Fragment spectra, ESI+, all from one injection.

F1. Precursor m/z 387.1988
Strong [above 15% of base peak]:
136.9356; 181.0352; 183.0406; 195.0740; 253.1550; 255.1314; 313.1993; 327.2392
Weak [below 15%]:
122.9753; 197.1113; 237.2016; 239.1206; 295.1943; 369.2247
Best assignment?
Best ion formula, uncertain: C17H32NaO8+. A better scan would help confirm this. Observed at 4.5 min.

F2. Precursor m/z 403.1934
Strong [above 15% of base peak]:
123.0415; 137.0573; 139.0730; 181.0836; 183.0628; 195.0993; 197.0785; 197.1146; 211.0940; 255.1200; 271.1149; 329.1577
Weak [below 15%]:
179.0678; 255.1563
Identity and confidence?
Likely formula C17H32O9 ([M+Na]+, ion C17H32NaO9+). Confidence 0.77. Observed at 4.5 min.
Peak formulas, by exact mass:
  m/z 123.0415 C5H8NaO2+
  m/z 137.0573 C6H10NaO2+
  m/z 139.0730 C6H12NaO2+
  m/z 179.0678 C8H12NaO3+
  m/z 181.0836 C8H14NaO3+
  m/z 183.0628 C7H12NaO4+
  m/z 195.0993 C9H16NaO3+
  m/z 197.0785 C8H14NaO4+
  m/z 197.1146 C9H18NaO3+
  m/z 211.0940 C9H16NaO4+
  m/z 255.1200 C11H20NaO5+
  m/z 255.1563 C12H24NaO4+
  m/z 271.1149 C11H20NaO6+
  m/z 329.1577 C14H26NaO7+ (loss of C3H6O2)

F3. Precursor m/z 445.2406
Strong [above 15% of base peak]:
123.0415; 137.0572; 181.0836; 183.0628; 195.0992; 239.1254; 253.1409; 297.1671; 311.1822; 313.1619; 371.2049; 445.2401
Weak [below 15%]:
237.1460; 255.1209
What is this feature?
Best ion formula, uncertain: C20H38NaO9+. Confidence 0.69. Observed at 4.7 min.
Peak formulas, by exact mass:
  m/z 123.0415 C5H8NaO2+
  m/z 137.0572 C6H10NaO2+
  m/z 181.0836 C8H14NaO3+
  m/z 183.0628 C7H12NaO4+
  m/z 195.0992 C9H16NaO3+
  m/z 237.1460 C12H22NaO3+
  m/z 239.1254 C11H20NaO4+
  m/z 253.1409 C12H22NaO4+
  m/z 255.1209 C11H20NaO5+
  m/z 297.1671 C14H26NaO5+
  m/z 311.1822 C15H28NaO5+
  m/z 313.1619 C14H26NaO6+
  m/z 445.2401 C20H38NaO9+ precursor

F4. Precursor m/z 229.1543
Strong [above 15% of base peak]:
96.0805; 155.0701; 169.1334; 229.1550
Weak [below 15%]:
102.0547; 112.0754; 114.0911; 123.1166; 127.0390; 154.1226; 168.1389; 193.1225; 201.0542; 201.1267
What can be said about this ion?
Likely formula C11H20N2O3 ([M+H]+, ion C11H21N2O3+). Confidence 0.85. Observed at 4.9 min.
Peak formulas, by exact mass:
  m/z 96.0805 C6H10N+
  m/z 102.0547 C4H8NO2+
  m/z 112.0754 C6H10NO+
  m/z 114.0911 C6H12NO+
  m/z 123.1166 C9H15+
  m/z 127.0390 C6H7O3+
  m/z 154.1226 C9H16NO+ (loss of C2H5NO2)
  m/z 155.0701 C8H11O3+ (loss of C3H10N2)
  m/z 168.1389 C10H18NO+ (loss of CH3NO2)
  m/z 169.1334 C9H17N2O+ (loss of C2H4O2)
  m/z 229.1550 C11H21N2O3+ precursor

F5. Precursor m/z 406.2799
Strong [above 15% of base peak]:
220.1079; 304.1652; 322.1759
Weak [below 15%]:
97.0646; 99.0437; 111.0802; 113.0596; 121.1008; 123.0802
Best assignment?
Low-mass fragments fit 123.0802 C8H11O+, 121.1008 C9H13+, 99.0437 C5H7O2+, 97.0646 C6H9O+. Observed at 5.0 min.

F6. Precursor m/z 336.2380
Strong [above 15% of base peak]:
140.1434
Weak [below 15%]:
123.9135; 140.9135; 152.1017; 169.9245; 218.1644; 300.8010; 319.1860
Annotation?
Formula candidates: C16H34NO6+, score 0.11. Low-mass fragments fit 140.1434 C9H18N+. Observed at 5.3 min.

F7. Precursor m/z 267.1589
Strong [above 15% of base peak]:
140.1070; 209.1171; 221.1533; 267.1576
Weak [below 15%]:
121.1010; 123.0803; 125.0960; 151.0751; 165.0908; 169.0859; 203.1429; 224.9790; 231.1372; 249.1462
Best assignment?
Likely formula C15H22O4 ([M+H]+, ion C15H23O4+). Confidence 0.85. Observed at 5.3 min.
Peak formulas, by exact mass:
  m/z 121.1010 C9H13+
  m/z 123.0803 C8H11O+
  m/z 125.0960 C8H13O+
  m/z 151.0751 C9H11O2+
  m/z 165.0908 C10H13O2+
  m/z 169.0859 C9H13O3+ (loss of C6H10O)
  m/z 203.1429 C14H19O+ (loss of CH2O2 + H2O)
  m/z 209.1171 C12H17O3+ (loss of C3H6O)
  m/z 221.1533 C14H21O2+ (loss of CH2O2)
  m/z 231.1372 C15H19O2+ (loss of 2 H2O)
  m/z 267.1576 C15H23O4+ precursor

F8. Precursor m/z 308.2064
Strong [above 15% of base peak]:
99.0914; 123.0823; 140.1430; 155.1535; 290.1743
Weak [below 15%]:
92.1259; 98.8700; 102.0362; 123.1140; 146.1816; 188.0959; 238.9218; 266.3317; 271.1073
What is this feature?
Low-mass fragments fit 140.1430 C9H18N+, 99.0914 C5H11N2+. Observed at 5.4 min.

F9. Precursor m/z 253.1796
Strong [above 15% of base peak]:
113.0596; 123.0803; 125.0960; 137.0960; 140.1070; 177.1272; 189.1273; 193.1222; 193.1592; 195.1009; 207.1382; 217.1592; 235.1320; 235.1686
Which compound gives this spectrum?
Likely formula C15H24O3 ([M+H]+, ion C15H25O3+). Confidence 0.80. Observed at 5.4 min.
Peak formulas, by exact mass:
  m/z 113.0596 C6H9O2+
  m/z 123.0803 C8H11O+
  m/z 125.0960 C8H13O+
  m/z 137.0960 C9H13O+
  m/z 177.1272 C12H17O+ (loss of C3H8O2)
  m/z 189.1273 C13H17O+ (loss of C2H8O2)
  m/z 193.1222 C12H17O2+ (loss of C3H8O)
  m/z 193.1592 C13H21O+ (loss of C2H4O2)
  m/z 195.1009 C11H15O3+ (loss of C4H10)
  m/z 207.1382 C13H19O2+ (loss of C2H6O)
  m/z 217.1592 C15H21O+ (loss of 2 H2O)
  m/z 235.1686 C15H23O2+ (loss of H2O)

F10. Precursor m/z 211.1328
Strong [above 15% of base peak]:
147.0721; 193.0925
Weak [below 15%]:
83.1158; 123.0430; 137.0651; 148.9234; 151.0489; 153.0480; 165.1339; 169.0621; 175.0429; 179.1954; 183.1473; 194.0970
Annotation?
The ion is C12H19O3+. A better scan would help confirm this. Much of the strong signal is not assigned to this ion. Observed at 5.5 min.

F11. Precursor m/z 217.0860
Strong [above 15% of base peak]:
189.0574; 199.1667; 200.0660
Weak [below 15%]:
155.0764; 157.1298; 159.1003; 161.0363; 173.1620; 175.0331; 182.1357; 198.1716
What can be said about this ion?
The ion is C13H13O3+. A better scan would help confirm this. Much of the strong signal is not assigned to this ion. Observed at 5.6 min.

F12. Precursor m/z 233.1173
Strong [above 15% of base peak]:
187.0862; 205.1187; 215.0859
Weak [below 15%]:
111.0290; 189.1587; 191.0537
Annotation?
The ion is C14H17O3+. A better scan would help confirm this. Much of the strong signal is not assigned to this ion. Observed at 5.6 min.

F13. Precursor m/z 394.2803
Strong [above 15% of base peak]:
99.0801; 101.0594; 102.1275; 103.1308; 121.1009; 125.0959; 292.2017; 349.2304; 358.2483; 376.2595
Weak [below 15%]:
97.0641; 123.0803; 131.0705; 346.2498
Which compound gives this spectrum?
Low-mass fragments fit 131.0705 C6H11O3+, 125.0959 C8H13O+, 123.0803 C8H11O+, 121.1009 C9H13+, 102.1275 C6H16N+, 101.0594 C5H9O2+, 99.0801 C6H11O+. Observed at 5.7 min.

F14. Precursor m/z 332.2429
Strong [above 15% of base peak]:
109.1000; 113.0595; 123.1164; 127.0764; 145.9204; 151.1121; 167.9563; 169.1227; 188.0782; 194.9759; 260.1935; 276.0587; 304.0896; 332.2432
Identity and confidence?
Low-mass fragments fit 169.1227 C10H17O2+, 123.1164 C9H15+, 113.0595 C6H9O2+. Observed at 5.8 min.

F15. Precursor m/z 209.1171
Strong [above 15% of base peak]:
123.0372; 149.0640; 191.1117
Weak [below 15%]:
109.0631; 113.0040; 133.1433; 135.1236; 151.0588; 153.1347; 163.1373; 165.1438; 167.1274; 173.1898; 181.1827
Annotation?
The ion is C12H17O3+. A better scan would help confirm this. Much of the strong signal is not assigned to this ion. Observed at 5.9 min.

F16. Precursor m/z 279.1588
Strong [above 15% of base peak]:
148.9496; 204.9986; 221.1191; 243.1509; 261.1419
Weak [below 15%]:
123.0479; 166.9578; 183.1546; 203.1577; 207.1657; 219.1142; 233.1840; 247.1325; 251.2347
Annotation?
The ion is C16H23O4+. A better scan would help confirm this. Much of the strong signal is not assigned to this ion. Observed at 6.0 min.

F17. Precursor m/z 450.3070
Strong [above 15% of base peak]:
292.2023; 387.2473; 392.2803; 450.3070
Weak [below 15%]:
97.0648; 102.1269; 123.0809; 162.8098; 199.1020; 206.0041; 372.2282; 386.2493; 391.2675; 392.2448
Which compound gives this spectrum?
Low-mass fragments fit 123.0809 C8H11O+, 97.0648 C6H9O+. Observed at 6.1 min.

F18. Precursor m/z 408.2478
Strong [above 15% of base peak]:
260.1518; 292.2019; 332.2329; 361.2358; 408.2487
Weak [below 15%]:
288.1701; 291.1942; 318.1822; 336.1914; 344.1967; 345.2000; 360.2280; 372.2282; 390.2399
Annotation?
Formula candidates: C21H34N3O5+, score 0.61. Top candidate: [M+H]+ of C21H33N3O5. If C21H34N3O5+: main product ions: 372.2282 C21H30N3O3+, 360.2280 C20H30N3O3+, 344.1967 C19H26N3O3+, 336.1914 C17H26N3O4+, 332.2329 C19H30N3O2+, 292.2019 C16H26N3O2+. Observed at 6.3 min.

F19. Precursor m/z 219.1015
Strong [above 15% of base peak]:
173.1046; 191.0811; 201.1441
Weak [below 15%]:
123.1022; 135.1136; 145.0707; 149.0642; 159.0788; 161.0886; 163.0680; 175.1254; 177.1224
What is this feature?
The ion is C13H15O3+. A better scan would help confirm this. Much of the strong signal is not assigned to this ion. Observed at 6.4 min.

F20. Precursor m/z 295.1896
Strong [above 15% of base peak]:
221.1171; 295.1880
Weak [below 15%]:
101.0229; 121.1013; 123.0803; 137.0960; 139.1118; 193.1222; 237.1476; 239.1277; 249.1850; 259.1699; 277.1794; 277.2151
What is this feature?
Losses from the precursor: H2O to 277.1794, CH2O2 to 249.1850, C4H8 to 239.1277. Low-mass fragments fit 139.1118 C9H15O+, 137.0960 C9H13O+, 123.0803 C8H11O+, 121.1013 C9H13+, 101.0229 C4H5O3+. Observed at 6.4 min.

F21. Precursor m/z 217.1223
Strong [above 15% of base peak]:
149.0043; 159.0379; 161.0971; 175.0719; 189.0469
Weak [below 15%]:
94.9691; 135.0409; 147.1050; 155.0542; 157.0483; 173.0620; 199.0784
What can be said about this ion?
The ion is C14H17O2+. A better scan would help confirm this. Much of the strong signal is not assigned to this ion. Observed at 6.5 min.

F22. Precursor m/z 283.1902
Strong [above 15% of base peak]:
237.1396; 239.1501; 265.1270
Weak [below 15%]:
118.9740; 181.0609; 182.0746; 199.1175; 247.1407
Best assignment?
Best ion formula, uncertain: C16H27O4+. A better scan would help confirm this. Much of the strong signal is not assigned to this ion. Observed at 6.6 min.

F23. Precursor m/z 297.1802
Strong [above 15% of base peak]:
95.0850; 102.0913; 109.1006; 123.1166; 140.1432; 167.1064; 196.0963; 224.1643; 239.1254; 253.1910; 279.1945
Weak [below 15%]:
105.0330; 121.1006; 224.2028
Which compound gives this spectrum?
Formula candidates: C15H25N2O4+, score 0.34. Losses from the precursor: CO2 to 253.1910. Low-mass fragments fit 140.1432 C9H18N+, 123.1166 C9H15+, 121.1006 C9H13+, 109.1006 C8H13+, 102.0913 C5H12NO+, 95.0850 C7H11+. Observed at 6.7 min.

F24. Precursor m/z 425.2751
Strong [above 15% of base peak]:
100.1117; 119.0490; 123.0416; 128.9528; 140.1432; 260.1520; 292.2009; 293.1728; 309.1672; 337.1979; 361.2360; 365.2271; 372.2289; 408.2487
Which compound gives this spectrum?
Formula candidates: C21H37N4O5+, score 0.85. If C21H37N4O5+: main product ions: 408.2487 C21H34N3O5+, 372.2289 C21H30N3O3+, 292.2009 C16H26N3O2+, 140.1432 C9H18N+, 119.0490 C8H7O+, 100.1117 C6H14N+. Losses from the precursor: NH3 to 408.2487. Observed at 6.9 min.

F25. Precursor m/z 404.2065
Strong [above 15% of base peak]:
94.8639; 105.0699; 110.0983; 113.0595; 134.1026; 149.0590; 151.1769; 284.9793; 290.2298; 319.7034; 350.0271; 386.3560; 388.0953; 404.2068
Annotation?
Best ion formula, uncertain: C22H30NO6+. Observed at 6.9 min.

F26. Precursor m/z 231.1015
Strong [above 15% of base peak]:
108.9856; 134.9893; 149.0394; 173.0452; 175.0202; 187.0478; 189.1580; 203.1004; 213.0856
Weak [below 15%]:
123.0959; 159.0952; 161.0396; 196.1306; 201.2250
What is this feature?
Best ion formula, uncertain: C14H15O3+. A better scan would help confirm this. Much of the strong signal is not assigned to this ion. Observed at 7.0 min.

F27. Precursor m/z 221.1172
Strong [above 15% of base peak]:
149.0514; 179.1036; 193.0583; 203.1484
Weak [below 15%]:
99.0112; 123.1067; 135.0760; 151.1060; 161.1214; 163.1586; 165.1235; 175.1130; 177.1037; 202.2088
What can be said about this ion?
The ion is C13H17O3+. A better scan would help confirm this. Much of the strong signal is not assigned to this ion. Observed at 7.1 min.

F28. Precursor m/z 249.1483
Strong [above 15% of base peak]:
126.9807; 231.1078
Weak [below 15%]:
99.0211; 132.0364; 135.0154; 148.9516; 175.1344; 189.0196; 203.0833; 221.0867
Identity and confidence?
The ion is C15H21O3+. A better scan would help confirm this. Much of the strong signal is not assigned to this ion. Observed at 7.3 min.

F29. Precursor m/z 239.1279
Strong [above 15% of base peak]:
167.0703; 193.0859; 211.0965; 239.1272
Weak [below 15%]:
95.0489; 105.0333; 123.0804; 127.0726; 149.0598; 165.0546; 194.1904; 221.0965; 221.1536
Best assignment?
Likely formula C13H18O4 ([M+H]+, ion C13H19O4+). Confidence 0.78. Observed at 7.5 min.
Peak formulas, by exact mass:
  m/z 95.0489 C6H7O+
  m/z 105.0333 C7H5O+
  m/z 123.0804 C8H11O+
  m/z 149.0598 C9H9O2+ (loss of C4H10O2)
  m/z 165.0546 C9H9O3+ (loss of C4H10O)
  m/z 167.0703 C9H11O3+ (loss of C4H8O)
  m/z 193.0859 C11H13O3+ (loss of C2H6O)
  m/z 211.0965 C11H15O4+ (loss of C2H4)
  m/z 239.1272 C13H19O4+ precursor

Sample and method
Organism or sample type: Homo sapiens
Mass spectrometer: LTQ Orbitrap Velos
Run details: treatment: icMERS-CoV infection; time: 0 h; material: primary lung fibroblasts; method: lipidomics LC-MS/MS, positive mode, HSS T3, LTQ Orbitrap Velos
Data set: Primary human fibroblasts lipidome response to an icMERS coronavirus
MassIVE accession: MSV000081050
